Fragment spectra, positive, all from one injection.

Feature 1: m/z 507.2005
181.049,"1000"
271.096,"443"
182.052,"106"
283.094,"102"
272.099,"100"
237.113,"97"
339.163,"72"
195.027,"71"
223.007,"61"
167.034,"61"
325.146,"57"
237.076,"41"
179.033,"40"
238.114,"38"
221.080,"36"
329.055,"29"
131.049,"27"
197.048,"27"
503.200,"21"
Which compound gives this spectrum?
Best ion formula, uncertain: C29H31O8+. Elutes at 7.9 min.
Peak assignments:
m/z 167.034 C8H7O4+
m/z 181.049 C9H9O4+
m/z 237.076 C12H13O5+
m/z 237.113 C13H17O4+
m/z 271.096 C16H15O4+

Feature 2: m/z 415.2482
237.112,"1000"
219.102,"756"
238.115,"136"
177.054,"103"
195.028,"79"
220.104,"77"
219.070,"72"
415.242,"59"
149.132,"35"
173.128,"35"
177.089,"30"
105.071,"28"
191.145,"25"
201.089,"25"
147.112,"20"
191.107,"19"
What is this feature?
Best ion formula, uncertain: C25H35O5+. Elutes at 8.0 min.
Peak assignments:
m/z 177.054 C10H9O3+
m/z 195.028 C9H7O5+
m/z 219.102 C13H15O3+ (C12H20O2 lost)
m/z 237.112 C13H17O4+ (C12H18O lost)
m/z 415.242 C25H35O5+ (precursor)

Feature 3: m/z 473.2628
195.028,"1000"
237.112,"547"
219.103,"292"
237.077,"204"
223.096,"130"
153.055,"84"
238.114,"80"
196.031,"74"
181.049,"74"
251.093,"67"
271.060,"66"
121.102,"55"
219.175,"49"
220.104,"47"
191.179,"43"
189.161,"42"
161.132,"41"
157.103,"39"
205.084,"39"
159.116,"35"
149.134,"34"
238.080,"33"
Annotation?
Fragments with one fitting formula: 153.055 C8H9O3+, 121.102 C9H13+. Elutes at 7.9 min.

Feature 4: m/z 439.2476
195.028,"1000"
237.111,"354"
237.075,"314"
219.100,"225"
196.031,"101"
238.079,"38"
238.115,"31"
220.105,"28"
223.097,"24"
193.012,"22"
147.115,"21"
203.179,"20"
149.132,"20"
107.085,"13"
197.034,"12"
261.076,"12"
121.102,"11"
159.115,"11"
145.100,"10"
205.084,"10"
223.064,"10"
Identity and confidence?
Best ion formula, uncertain: C27H35O5+. Elutes at 7.9 min.
Peak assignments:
m/z 195.028 C9H7O5+
m/z 219.100 C13H15O3+
m/z 237.075 C12H13O5+
m/z 237.111 C13H17O4+

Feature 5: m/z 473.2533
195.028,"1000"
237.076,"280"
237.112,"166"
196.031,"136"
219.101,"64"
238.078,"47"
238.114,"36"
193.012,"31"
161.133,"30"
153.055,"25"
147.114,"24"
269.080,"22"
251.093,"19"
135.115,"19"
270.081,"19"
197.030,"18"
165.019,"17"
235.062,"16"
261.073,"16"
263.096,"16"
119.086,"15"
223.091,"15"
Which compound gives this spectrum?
Best ion formula, uncertain: C27H37O7+. Elutes at 8.0 min.
Peak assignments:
m/z 195.028 C9H7O5+
m/z 219.101 C13H15O3+
m/z 237.076 C12H13O5+
m/z 237.112 C13H17O4+

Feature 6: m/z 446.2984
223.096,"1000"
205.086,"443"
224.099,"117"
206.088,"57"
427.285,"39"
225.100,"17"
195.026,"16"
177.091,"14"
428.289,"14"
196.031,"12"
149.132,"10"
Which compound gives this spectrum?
Not annotated. Elutes at 8.0 min.

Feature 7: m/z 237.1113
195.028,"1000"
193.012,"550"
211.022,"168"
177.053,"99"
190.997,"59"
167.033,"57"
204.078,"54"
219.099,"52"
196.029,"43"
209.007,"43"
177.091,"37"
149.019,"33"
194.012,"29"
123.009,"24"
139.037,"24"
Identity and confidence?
Best ion formula, uncertain: C13H17O4+. Possibly formed in the source. Some main peaks are unassigned, so the spectrum may be mixed. Elutes at 7.9 min.

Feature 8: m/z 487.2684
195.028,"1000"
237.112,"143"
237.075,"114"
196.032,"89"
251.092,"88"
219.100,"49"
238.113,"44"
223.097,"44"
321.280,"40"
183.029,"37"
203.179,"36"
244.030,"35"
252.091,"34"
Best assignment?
Best ion formula, uncertain: C28H39O7+. Elutes at 8.0 min.
Candidates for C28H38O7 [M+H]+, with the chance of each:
Macrocarpal N, CC(=O)CCC1C(C2C(=O)CCC2(C)C(CC(C)C)c2c(O)c(C=O)c(O)c(C=O)c2O)C1(C)C (22%)
CC(=O)CCC1C(C2CC(C)(C(CC(C)C)c3c(O)c(C=O)c(O)c(C=O)c3O)CC2=O)C1(C)C (3%)
none of these (75%)
Peak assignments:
m/z 195.028 C9H7O5+
m/z 223.097 C12H15O4+
m/z 237.075 C12H13O5+
m/z 237.112 C13H17O4+
m/z 251.092 C13H15O5+

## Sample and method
Source given for the study: food metagenome
Instrument: maXis
Material: Red Guava
Treatment: raw
Extract: ethanol
Method: dilution 1x
Title: GFOP - Food - Plate16 fruit/veg
